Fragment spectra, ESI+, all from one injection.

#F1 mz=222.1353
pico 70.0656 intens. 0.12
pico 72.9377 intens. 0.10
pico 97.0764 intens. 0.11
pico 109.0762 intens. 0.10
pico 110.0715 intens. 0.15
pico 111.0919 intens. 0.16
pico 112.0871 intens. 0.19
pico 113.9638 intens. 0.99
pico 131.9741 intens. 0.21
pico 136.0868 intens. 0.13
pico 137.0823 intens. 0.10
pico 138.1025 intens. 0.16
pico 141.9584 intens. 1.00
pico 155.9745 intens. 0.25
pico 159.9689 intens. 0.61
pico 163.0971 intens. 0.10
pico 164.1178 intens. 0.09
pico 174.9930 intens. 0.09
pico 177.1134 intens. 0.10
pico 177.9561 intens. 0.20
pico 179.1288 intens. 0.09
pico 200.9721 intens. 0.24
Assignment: Tentative composition C10H16N5O+. This ion alone may not settle the call. Some main peaks are unassigned, so the spectrum may be mixed. Retention time: 7.6 min.

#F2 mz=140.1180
pico 56.0502 intens. 0.16 <C3H6N+ loss of C4H8N2>
pico 58.0658 intens. 0.15 <C3H8N+ loss of C4H6N2>
pico 59.0611 intens. 0.11 <C2H7N2+ loss of C5H7N>
pico 70.0657 intens. 0.10 <C4H8N+ loss of C3H6N2>
pico 72.0814 intens. 0.08 <C4H10N+ loss of C3H4N2>
pico 81.0452 intens. 0.09 <C4H5N2+ loss of C3H9N>
pico 82.0656 intens. 0.15 <C5H8N+ loss of C2H6N2>
pico 83.0608 intens. 0.10 <C4H7N2+ loss of C3H7N>
pico 95.0607 intens. 0.31 <C5H7N2+ loss of C2H7N>
pico 97.0764 intens. 0.26 <C5H9N2+ loss of C2H5N>
pico 98.0716 intens. 1.00 <C4H8N3+ loss of C3H6>
pico 98.0968 intens. 0.08 <C6H12N+ loss of CH2N2>
pico 99.0556 intens. 0.14
pico 99.0920 intens. 0.19 <C5H11N2+ loss of C2H3N>
pico 100.0508 intens. 0.07
pico 111.0919 intens. 0.08 <C6H11N2+ loss of CH3N>
pico 112.0871 intens. 0.07 <C5H10N3+ loss of C2H4>
pico 113.9638 intens. 0.11
pico 116.9720 intens. 0.17
pico 122.0713 intens. 0.41
pico 123.0917 intens. 0.21 <C7H11N2+ loss of NH3>
pico 140.1180 intens. 0.58 <C7H14N3+ precursor>
Assignment: C7H14N3+; most likely C7H13N3 as [M+H]+. No structure assigned. Estimated probability 0.87. Retention time: 7.6 min.

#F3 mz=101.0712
pico 56.0502 intens. 0.08 <C3H6N+ loss of CH3NO>
pico 58.0659 intens. 0.12 <C3H8N+ loss of HNCO>
pico 59.0611 intens. 1.00 <C2H7N2+ loss of C2H2O>
pico 60.0451 intens. 0.10 <C2H6NO+ loss of C2H3N>
pico 60.0644 intens. 0.02
pico 70.0657 intens. 0.01
pico 72.0688 intens. 0.01
pico 72.0814 intens. 0.03
pico 83.0609 intens. 0.02
pico 83.0690 intens. 0.02
pico 84.0449 intens. 0.01
pico 84.0812 intens. 0.08
pico 101.0712 intens. 0.09 <C4H9N2O+ precursor>
Assignment: C4H9N2O+; most likely C4H8N2O as [M+H]+. No structure assigned. Estimated probability 0.82. Retention time: 7.6 min.

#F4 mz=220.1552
pico 56.0502 intens. 0.31 <C3H6N+ loss of C8H12N4>
pico 70.0658 intens. 0.37 <C4H8N+ loss of C7H10N4>
pico 85.0765 intens. 0.30 <C4H9N2+ loss of C7H9N3>
pico 95.0608 intens. 0.35 <C5H7N2+ loss of C6H11N3>
pico 97.0764 intens. 0.50 <C5H9N2+ loss of C6H9N3>
pico 109.0763 intens. 0.35 <C6H9N2+ loss of C5H9N3>
pico 110.0714 intens. 0.50 <C5H8N3+ loss of C6H10N2>
pico 111.0918 intens. 0.46 <C6H11N2+ loss of C5H7N3>
pico 112.0871 intens. 1.00 <C5H10N3+ loss of C6H8N2>
pico 124.0869 intens. 0.29 <C6H10N3+ loss of C5H8N2>
pico 136.0868 intens. 0.53 <C7H10N3+ loss of C4H8N2>
pico 137.0821 intens. 0.63 <C6H9N4+ loss of C5H9N>
pico 138.1024 intens. 0.70 <C7H12N3+ loss of C4H6N2>
pico 161.0821 intens. 0.33 <C8H9N4+ loss of C3H9N>
pico 162.1022 intens. 0.37 <C9H12N3+ loss of C2H6N2>
pico 163.0976 intens. 0.28 <C8H11N4+ loss of C3H7N>
pico 177.1131 intens. 0.37
pico 178.1087 intens. 0.59 <C8H12N5+ loss of C3H6>
pico 179.0926 intens. 0.58
pico 179.1288 intens. 0.45 <C9H15N4+ loss of C2H3N>
pico 203.1290 intens. 0.28 <C11H15N4+ loss of NH3>
pico 220.1554 intens. 0.58 <C11H18N5+ precursor>
Assignment: Tentative composition C11H18N5+. Estimated probability 0.52. Retention time: 7.6 min.

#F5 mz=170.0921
pico 56.0502 intens. 0.23 <C3H6N+ loss of C4H6N2O2>
pico 58.0658 intens. 0.19 <C3H8N+ loss of C4H4N2O2>
pico 59.0611 intens. 0.71 <C2H7N2+ loss of C5H5NO2>
pico 70.0658 intens. 0.22 <C4H8N+ loss of C3H4N2O2>
pico 72.0814 intens. 0.22 <C4H10N+ loss of C3H2N2O2>
pico 83.0609 intens. 0.81 <C4H7N2+ loss of C3H5NO2>
pico 84.0449 intens. 0.14 <C4H6NO+ loss of C3H6N2O>
pico 84.0812 intens. 0.17 <C5H10N+ loss of C2H2N2O2>
pico 85.0765 intens. 0.27 <C4H9N2+ loss of C3H3NO2>
pico 89.0714 intens. 0.15 <C3H9N2O+ loss of C4H3NO>
pico 97.0763 intens. 0.19 <C5H9N2+ loss of C2H3NO2>
pico 98.0716 intens. 0.26 <C4H8N3+ loss of C3H4O2>
pico 99.0920 intens. 0.17 <C5H11N2+ loss of C2HNO2>
pico 110.0715 intens. 0.24 <C5H8N3+ loss of C2H4O2>
pico 111.0919 intens. 0.94 <C6H11N2+ loss of CHNO2>
pico 112.0871 intens. 0.16 <C5H10N3+ loss of C2H2O2>
pico 113.1075 intens. 0.27
pico 124.0870 intens. 1.00 <C6H10N3+ loss of CH2O2>
pico 125.0709 intens. 0.20 <C6H9N2O+ loss of CH3NO>
pico 126.1025 intens. 0.30 <C6H12N3+ loss of CO2>
pico 152.1181 intens. 0.21
pico 154.1337 intens. 0.25
Assignment: C7H12N3O2+; most likely C7H11N3O2 as [M+H]+. No structure assigned. Estimated probability 0.79. Retention time: 7.7 min.
Candidates, with the chance of each: 0.06 1-Methyl-L-histidine, Cn1cnc(CC(N)C(=O)O)c1 as [M+H]+; 0.06 3-methylhistidine, C[n+]1c[nH]cc1CC(N)C(=O)O as [M+H]+; 0.04 2-(1H-imidazol-5-ylmethylamino)propanoic acid, CC(NCc1cnc[nH]1)C(=O)O as [M+H]+; 0.84 other

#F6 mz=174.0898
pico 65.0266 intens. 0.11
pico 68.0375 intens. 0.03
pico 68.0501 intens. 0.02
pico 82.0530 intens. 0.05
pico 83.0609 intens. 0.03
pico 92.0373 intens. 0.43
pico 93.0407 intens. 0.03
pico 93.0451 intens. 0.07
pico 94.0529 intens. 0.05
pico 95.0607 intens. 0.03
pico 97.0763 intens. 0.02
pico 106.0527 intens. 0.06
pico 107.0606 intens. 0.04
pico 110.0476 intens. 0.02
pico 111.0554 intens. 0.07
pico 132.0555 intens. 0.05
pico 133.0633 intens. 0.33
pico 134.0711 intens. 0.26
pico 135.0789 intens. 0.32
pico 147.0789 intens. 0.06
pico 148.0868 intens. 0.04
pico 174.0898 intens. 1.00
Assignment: Precursor loses HCN to 147.0789. Fragments with one fitting formula: 134.0711 C7H8N3+, 132.0555 C7H6N3+, 107.0606 C6H7N2+, 95.0607 C5H7N2+. No confident formula. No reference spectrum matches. Retention time: 7.7 min.

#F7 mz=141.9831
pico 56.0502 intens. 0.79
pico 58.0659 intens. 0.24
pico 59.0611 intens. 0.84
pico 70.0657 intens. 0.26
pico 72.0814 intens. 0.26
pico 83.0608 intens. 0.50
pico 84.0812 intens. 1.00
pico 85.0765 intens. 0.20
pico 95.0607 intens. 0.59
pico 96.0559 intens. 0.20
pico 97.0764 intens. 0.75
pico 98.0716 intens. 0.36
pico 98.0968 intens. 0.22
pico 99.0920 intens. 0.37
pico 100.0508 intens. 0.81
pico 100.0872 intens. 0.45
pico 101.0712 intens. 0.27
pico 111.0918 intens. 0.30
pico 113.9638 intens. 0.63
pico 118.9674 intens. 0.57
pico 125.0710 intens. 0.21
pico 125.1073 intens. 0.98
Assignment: No confident formula. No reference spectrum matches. Retention time: 7.7 min.

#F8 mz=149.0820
pico 66.0345 intens. 0.02
pico 67.0297 intens. 1.00 <C3H3N2+ loss of C4H6N2>
pico 68.0330 intens. 0.04
pico 68.0500 intens. 0.02
pico 81.0452 intens. 0.02
pico 82.0530 intens. 0.02
pico 83.0608 intens. 0.02
pico 85.0401 intens. 0.01
pico 107.0606 intens. 0.07 <C6H7N2+ loss of CH2N2>
pico 108.0558 intens. 0.05 <C5H6N3+ loss of C2H3N>
pico 108.0684 intens. 0.08
pico 109.0636 intens. 0.03
pico 109.0762 intens. 0.07 <C6H9N2+ loss of CN2>
pico 110.0714 intens. 0.03
pico 110.0840 intens. 0.02
pico 111.0792 intens. 0.04
pico 122.0713 intens. 0.06 <C6H8N3+ loss of HCN>
pico 123.0917 intens. 0.01
pico 124.0868 intens. 0.01
pico 134.0712 intens. 0.02
pico 140.0816 intens. 0.02
pico 149.0820 intens. 0.14 <C7H9N4+ precursor>
Assignment: C7H9N4+; most likely C7H8N4 as [M+H]+. No structure assigned. Estimated probability 0.80. Retention time: 7.7 min.
Candidates for C7H8N4 [M+H]+, with the chance of each: 0.23 (2,6-dimethylpyrimidin-4-yl)cyanamide, Cc1cc(NC#N)nc(C)n1; 0.14 (4,6-Dimethylpyrimidin-2-yl)cyanamide, Cc1cc(C)nc(NC#N)n1; 0.10 5,7-dimethyl-[1,2,4]triazolo[1,5-a]pyrimidine, Cc1cc(C)n2ncnc2n1; 0.53 other

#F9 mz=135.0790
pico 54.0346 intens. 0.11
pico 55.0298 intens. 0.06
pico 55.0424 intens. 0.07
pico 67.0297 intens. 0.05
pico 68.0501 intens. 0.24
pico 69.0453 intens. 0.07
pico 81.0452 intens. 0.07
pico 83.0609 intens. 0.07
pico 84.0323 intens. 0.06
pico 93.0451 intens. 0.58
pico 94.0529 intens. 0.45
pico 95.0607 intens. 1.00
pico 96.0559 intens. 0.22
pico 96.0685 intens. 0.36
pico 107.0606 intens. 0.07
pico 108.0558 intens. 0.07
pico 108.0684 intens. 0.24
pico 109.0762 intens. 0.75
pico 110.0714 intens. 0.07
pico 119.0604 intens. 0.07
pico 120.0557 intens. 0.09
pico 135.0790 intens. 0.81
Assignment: Precursor loses HCN to 108.0684. Fragments with one fitting formula: 120.0557 C6H6N3+, 119.0604 C7H7N2+, 108.0558 C5H6N3+, 107.0606 C6H7N2+, 96.0559 C4H6N3+, 95.0607 C5H7N2+, 93.0451 C5H5N2+, 83.0609 C4H7N2+. No confident formula. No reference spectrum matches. Retention time: 7.7 min.

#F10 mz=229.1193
pico 81.0451 intens. 0.14 <C4H5N2+ loss of C7H8N4>
pico 83.0609 intens. 0.13 <C4H7N2+ loss of C7H6N4>
pico 95.0607 intens. 0.16 <C5H7N2+ loss of C6H6N4>
pico 106.0402 intens. 0.34 <C5H4N3+ loss of C6H9N3>
pico 110.0714 intens. 0.20 <C5H8N3+ loss of C6H5N3>
pico 118.9493 intens. 0.13
pico 121.9728 intens. 0.15
pico 122.0712 intens. 0.17 <C6H8N3+ loss of C5H5N3>
pico 147.0663 intens. 0.94 <C7H7N4+ loss of C4H6N2>
pico 147.0789 intens. 0.13 <C8H9N3+•>
pico 148.0868 intens. 0.22 <C8H10N3+ loss of C3H3N3>
pico 149.0821 intens. 0.35 <C7H9N4+ loss of C4H4N2>
pico 161.0820 intens. 0.19 <C8H9N4+ loss of C3H4N2>
pico 163.0978 intens. 0.15 <C8H11N4+ loss of C3H2N2>
pico 165.9625 intens. 0.23
pico 187.0975 intens. 0.53 <C10H11N4+ loss of CH2N2>
pico 188.0929 intens. 0.63 <C9H10N5+ loss of C2H3N>
pico 188.1054 intens. 1.00 <C10H12N4+•>
pico 189.1130 intens. 0.19 <C10H13N4+ loss of CN2>
pico 190.1088 intens. 0.20
pico 212.1638 intens. 0.13
pico 229.1194 intens. 0.51 <C11H13N6+ precursor>
Assignment: Tentative composition C11H13N6+. The call may need more than this one scan. Estimated probability 0.68. Retention time: 7.7 min.

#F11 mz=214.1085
pico 81.0453 intens. 0.13 <C4H5N2+ loss of C7H7N3>
pico 91.0294 intens. 0.11 <C5H3N2+ loss of C6H9N3>
pico 97.0764 intens. 0.13 <C5H9N2+ loss of C6H3N3>
pico 107.0605 intens. 0.11 <C6H7N2+ loss of C5H5N3>
pico 122.0713 intens. 0.20 <C6H8N3+ loss of C5H4N2>
pico 131.9297 intens. 0.11
pico 132.0555 intens. 0.30 <C7H6N3+ loss of C4H6N2>
pico 133.0634 intens. 0.23 <C7H7N3+•>
pico 133.9303 intens. 0.13
pico 134.0711 intens. 0.37 <C7H8N3+ loss of C4H4N2>
pico 136.0869 intens. 0.11 <C7H10N3+ loss of C4H2N2>
pico 146.0712 intens. 0.16 <C8H8N3+ loss of C3H4N2>
pico 149.9402 intens. 0.17
pico 151.9411 intens. 0.20
pico 173.0821 intens. 0.78 <C9H9N4+ loss of C2H3N>
pico 174.0785 intens. 0.18
pico 174.0900 intens. 1.00 <C9H10N4+•>
pico 175.0981 intens. 0.33 <C9H11N4+ loss of C2HN>
pico 176.1053 intens. 0.12
pico 187.0977 intens. 0.16 <C10H11N4+ loss of HCN>
pico 188.1060 intens. 0.14 <C10H12N4+•>
pico 214.1084 intens. 0.55 <C11H12N5+ precursor>
Assignment: The ion is C11H12N5+. A better scan would help confirm this. Estimated probability 0.94. Retention time: 7.8 min.

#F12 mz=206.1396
pico 56.0502 intens. 0.31 <C3H6N+ loss of C7H10N4>
pico 73.0654 intens. 0.52
pico 95.0608 intens. 0.34 <C5H7N2+ loss of C5H9N3>
pico 97.0764 intens. 0.48 <C5H9N2+ loss of C5H7N3>
pico 98.0716 intens. 0.35 <C4H8N3+ loss of C6H8N2>
pico 109.0762 intens. 0.38 <C6H9N2+ loss of C4H7N3>
pico 110.0715 intens. 0.37 <C5H8N3+ loss of C5H8N2>
pico 111.0919 intens. 0.30 <C6H11N2+ loss of C4H5N3>
pico 112.0871 intens. 0.50 <C5H10N3+ loss of C5H6N2>
pico 115.9642 intens. 0.58
pico 122.0714 intens. 0.34 <C6H8N3+ loss of C4H8N2>
pico 123.0916 intens. 0.39 <C7H11N2+ loss of C3H5N3>
pico 124.0870 intens. 0.48 <C6H10N3+ loss of C4H6N2>
pico 137.0821 intens. 0.75 <C6H9N4+ loss of C4H7N>
pico 148.0867 intens. 0.52 <C8H10N3+ loss of C2H6N2>
pico 150.1024 intens. 0.38 <C8H12N3+ loss of C2H4N2>
pico 163.0977 intens. 0.38 <C8H11N4+ loss of C2H5N>
pico 164.0931 intens. 0.45 <C7H10N5+ loss of C3H6>
pico 164.1180 intens. 0.36 <C9H14N3+ loss of CH2N2>
pico 165.1134 intens. 0.66 <C8H13N4+ loss of C2H3N>
pico 189.1135 intens. 0.52 <C10H13N4+ loss of NH3>
pico 206.1398 intens. 1.00 <C10H16N5+ precursor>
Assignment: Tentative composition C10H16N5+. Estimated probability 0.68. Retention time: 7.8 min.

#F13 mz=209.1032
pico 56.0503 intens. 0.33 <C3H6N+ loss of C6H7N3O2>
pico 59.0611 intens. 0.47 <C2H7N2+ loss of C7H6N2O2>
pico 70.0657 intens. 0.34 <C4H8N+ loss of C5H5N3O2>
pico 83.0608 intens. 0.38 <C4H7N2+ loss of C5H6N2O2>
pico 85.0765 intens. 0.32 <C4H9N2+ loss of C5H4N2O2>
pico 97.0763 intens. 0.61 <C5H9N2+ loss of C4H4N2O2>
pico 98.0717 intens. 0.41 <C4H8N3+ loss of C5H5NO2>
pico 109.0762 intens. 0.42 <C6H9N2+ loss of C3H4N2O2>
pico 110.0715 intens. 0.48 <C5H8N3+ loss of C4H5NO2>
pico 111.0918 intens. 0.57 <C6H11N2+ loss of C3H2N2O2>
pico 112.0870 intens. 0.51 <C5H10N3+ loss of C4H3NO2>
pico 117.9596 intens. 0.41
pico 122.0713 intens. 0.84 <C6H8N3+ loss of C3H5NO2>
pico 124.0870 intens. 0.66 <C6H10N3+ loss of C3H3NO2>
pico 126.1026 intens. 0.32 <C6H12N3+ loss of C3HNO2>
pico 138.1026 intens. 0.38 <C7H12N3+ loss of C2HNO2>
pico 150.1024 intens. 0.53 <C8H12N3+ loss of CHNO2>
pico 152.1182 intens. 0.39
pico 163.0977 intens. 1.00 <C8H11N4+ loss of CH2O2>
pico 164.0818 intens. 0.35 <C8H10N3O+ loss of CH3NO>
pico 165.1133 intens. 0.45 <C8H13N4+ loss of CO2>
pico 193.1446 intens. 0.33
Assignment: Tentative composition C9H13N4O2+. Estimated probability 0.88. Retention time: 7.8 min.

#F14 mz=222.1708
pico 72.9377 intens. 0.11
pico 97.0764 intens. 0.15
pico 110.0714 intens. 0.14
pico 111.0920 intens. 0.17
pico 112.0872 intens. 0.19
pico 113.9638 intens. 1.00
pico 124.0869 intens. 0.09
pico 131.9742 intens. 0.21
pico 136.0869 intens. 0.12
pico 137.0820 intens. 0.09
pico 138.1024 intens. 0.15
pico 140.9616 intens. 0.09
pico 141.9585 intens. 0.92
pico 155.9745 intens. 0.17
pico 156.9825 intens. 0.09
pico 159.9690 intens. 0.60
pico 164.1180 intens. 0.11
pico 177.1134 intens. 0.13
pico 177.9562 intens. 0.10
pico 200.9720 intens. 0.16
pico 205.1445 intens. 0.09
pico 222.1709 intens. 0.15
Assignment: Tentative composition C11H20N5+. The call may need more than this one scan. Some main peaks are unassigned, so the spectrum may be mixed. Retention time: 7.8 min.

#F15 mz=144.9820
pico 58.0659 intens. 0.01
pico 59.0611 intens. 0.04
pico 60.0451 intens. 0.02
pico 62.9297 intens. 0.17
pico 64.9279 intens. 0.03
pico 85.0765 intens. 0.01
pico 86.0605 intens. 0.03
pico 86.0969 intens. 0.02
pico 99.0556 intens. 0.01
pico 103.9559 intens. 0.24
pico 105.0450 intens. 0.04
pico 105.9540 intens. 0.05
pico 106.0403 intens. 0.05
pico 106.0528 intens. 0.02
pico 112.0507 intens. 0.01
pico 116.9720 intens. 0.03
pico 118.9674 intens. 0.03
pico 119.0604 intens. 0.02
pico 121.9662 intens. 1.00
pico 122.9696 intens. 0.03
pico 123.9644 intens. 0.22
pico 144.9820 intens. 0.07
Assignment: Reads as inorganic or metal-containing ion. Estimated probability 0.80. Retention time: 7.8 min.

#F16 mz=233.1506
pico 56.0502 intens. 0.35 <C3H6N+ loss of C8H11N5>
pico 59.0611 intens. 0.39 <C2H7N2+ loss of C9H10N4>
pico 83.0609 intens. 0.35 <C4H7N2+ loss of C7H10N4>
pico 95.0608 intens. 0.40 <C5H7N2+ loss of C6H10N4>
pico 97.0763 intens. 0.57 <C5H9N2+ loss of C6H8N4>
pico 109.0762 intens. 0.49 <C6H9N2+ loss of C5H8N4>
pico 110.0714 intens. 0.51 <C5H8N3+ loss of C6H9N3>
pico 111.0919 intens. 0.50 <C6H11N2+ loss of C5H6N4>
pico 112.0871 intens. 0.71 <C5H10N3+ loss of C6H7N3>
pico 122.0712 intens. 0.37 <C6H8N3+ loss of C5H9N3>
pico 124.0870 intens. 0.47 <C6H10N3+ loss of C5H7N3>
pico 136.0869 intens. 0.55 <C7H10N3+ loss of C4H7N3>
pico 138.1025 intens. 0.38 <C7H12N3+ loss of C4H5N3>
pico 148.0866 intens. 0.42 <C8H10N3+ loss of C3H7N3>
pico 149.0820 intens. 0.47 <C7H9N4+ loss of C4H8N2>
pico 150.1024 intens. 0.67 <C8H12N3+ loss of C3H5N3>
pico 151.0977 intens. 0.70 <C7H11N4+ loss of C4H6N2>
pico 175.0978 intens. 0.49 <C9H11N4+ loss of C2H6N2>
pico 190.1085 intens. 0.43 <C9H12N5+ loss of C2H5N>
pico 191.1290 intens. 0.50 <C10H15N4+ loss of CH2N2>
pico 192.1244 intens. 0.45 <C9H14N5+ loss of C2H3N>
pico 233.1503 intens. 1.00 <C11H17N6+ precursor>
Assignment: The ion is C11H17N6+. A better scan would help confirm this. Estimated probability 0.91. Retention time: 7.8 min.

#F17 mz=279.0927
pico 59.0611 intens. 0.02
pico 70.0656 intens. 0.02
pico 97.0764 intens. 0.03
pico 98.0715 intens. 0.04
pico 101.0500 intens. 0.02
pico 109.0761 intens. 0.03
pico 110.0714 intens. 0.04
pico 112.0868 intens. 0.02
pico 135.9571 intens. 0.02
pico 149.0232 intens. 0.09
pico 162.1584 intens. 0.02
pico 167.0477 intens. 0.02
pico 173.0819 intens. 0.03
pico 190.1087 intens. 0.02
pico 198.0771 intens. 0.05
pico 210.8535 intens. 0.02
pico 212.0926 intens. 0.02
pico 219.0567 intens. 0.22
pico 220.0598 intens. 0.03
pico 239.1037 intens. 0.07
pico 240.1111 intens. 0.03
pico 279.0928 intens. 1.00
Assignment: The ion is C18H16OP+. A better scan would help confirm this. Retention time: 7.8 min.

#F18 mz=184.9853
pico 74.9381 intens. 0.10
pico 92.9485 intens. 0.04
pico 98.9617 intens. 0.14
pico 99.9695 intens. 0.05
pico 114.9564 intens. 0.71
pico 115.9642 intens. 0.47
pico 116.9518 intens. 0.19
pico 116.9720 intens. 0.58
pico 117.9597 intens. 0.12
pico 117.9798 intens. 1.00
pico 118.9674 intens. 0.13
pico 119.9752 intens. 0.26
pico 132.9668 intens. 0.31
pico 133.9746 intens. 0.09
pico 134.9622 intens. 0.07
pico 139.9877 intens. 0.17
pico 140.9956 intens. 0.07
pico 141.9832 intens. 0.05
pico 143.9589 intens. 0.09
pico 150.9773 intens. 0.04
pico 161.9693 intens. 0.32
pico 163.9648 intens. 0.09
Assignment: Reads as inorganic or metal-containing ion. A better scan would help confirm this. Estimated probability 0.78. Retention time: 7.9 min.

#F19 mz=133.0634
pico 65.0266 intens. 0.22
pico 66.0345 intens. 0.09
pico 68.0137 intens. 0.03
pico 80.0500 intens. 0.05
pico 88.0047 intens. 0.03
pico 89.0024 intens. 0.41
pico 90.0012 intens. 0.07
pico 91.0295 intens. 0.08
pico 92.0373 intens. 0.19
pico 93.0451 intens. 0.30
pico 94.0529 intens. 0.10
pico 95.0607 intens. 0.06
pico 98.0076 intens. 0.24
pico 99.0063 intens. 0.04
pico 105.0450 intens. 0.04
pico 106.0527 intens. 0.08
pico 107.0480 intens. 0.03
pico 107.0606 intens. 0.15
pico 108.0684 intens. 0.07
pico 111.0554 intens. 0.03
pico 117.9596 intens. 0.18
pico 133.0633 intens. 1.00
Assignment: Precursor loses HCN to 106.0527. Fragments with one fitting formula: 105.0450 C6H5N2+, 95.0607 C5H7N2+, 93.0451 C5H5N2+, 91.0295 C5H3N2+, 80.0500 C5H6N+. No confident formula. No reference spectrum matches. Retention time: 8.0 min.

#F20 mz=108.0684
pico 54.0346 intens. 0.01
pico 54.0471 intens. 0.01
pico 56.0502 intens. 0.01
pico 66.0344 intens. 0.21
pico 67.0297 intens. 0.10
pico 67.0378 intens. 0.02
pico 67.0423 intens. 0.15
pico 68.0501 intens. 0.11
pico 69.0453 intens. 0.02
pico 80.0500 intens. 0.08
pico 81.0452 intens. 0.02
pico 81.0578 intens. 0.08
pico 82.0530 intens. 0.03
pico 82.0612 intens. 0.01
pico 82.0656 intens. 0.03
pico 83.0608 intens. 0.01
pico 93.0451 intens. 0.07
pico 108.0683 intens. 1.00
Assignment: Precursor loses HCN to 81.0578. Fragments with one fitting formula: 93.0451 C5H5N2+, 81.0452 C4H5N2+, 80.0500 C5H6N+. No confident formula. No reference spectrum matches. Retention time: 8.0 min.

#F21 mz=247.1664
pico 95.0607 intens. 0.12 <C5H7N2+ loss of C7H12N4>
pico 97.0764 intens. 0.10 <C5H9N2+ loss of C7H10N4>
pico 109.0763 intens. 0.09 <C6H9N2+ loss of C6H10N4>
pico 110.0715 intens. 0.10 <C5H8N3+ loss of C7H11N3>
pico 111.0919 intens. 0.07 <C6H11N2+ loss of C6H8N4>
pico 112.0872 intens. 0.08 <C5H10N3+ loss of C7H9N3>
pico 124.0870 intens. 0.07 <C6H10N3+ loss of C6H9N3>
pico 136.0869 intens. 0.08 <C7H10N3+ loss of C5H9N3>
pico 137.0820 intens. 0.54 <C6H9N4+ loss of C6H10N2>
pico 138.1026 intens. 0.06 <C7H12N3+ loss of C5H7N3>
pico 150.1026 intens. 0.06 <C8H12N3+ loss of C4H7N3>
pico 161.0820 intens. 1.00 <C8H9N4+ loss of C4H10N2>
pico 165.0767 intens. 0.08
pico 165.1135 intens. 0.07 <C8H13N4+ loss of C4H6N2>
pico 179.0926 intens. 0.70
pico 189.1135 intens. 0.06 <C10H13N4+ loss of C2H6N2>
pico 202.1085 intens. 0.13 <C10H12N5+ loss of C2H7N>
pico 205.1196 intens. 0.11 <C9H13N6+ loss of C3H6>
pico 206.1397 intens. 0.06 <C10H16N5+ loss of C2H3N>
pico 207.0874 intens. 0.08
pico 220.1190 intens. 0.25
pico 247.1665 intens. 0.11 <C12H19N6+ precursor>
Assignment: Tentative composition C12H19N6+. This ion alone may not settle the call. Estimated probability 0.86. Retention time: 8.0 min.

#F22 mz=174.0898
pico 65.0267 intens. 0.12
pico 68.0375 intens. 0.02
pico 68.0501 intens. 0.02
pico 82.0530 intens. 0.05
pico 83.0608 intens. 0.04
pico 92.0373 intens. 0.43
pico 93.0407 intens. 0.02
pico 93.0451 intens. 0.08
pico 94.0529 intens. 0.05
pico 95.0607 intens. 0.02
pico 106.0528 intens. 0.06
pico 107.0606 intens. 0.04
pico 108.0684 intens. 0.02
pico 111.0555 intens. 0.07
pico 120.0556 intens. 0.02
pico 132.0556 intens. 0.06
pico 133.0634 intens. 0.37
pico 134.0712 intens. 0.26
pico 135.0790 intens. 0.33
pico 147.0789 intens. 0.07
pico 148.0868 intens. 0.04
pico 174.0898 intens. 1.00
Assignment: Precursor loses HCN to 147.0789. Fragments with one fitting formula: 134.0712 C7H8N3+, 132.0556 C7H6N3+, 107.0606 C6H7N2+, 95.0607 C5H7N2+, 83.0608 C4H7N2+. No confident formula. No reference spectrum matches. Retention time: 8.0 min.

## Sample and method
Organism: Homo sapiens
Acquired on: Q Exactive
Run details: material: blood plasma
Study: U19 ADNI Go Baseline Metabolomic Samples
Tags: plasma
Repository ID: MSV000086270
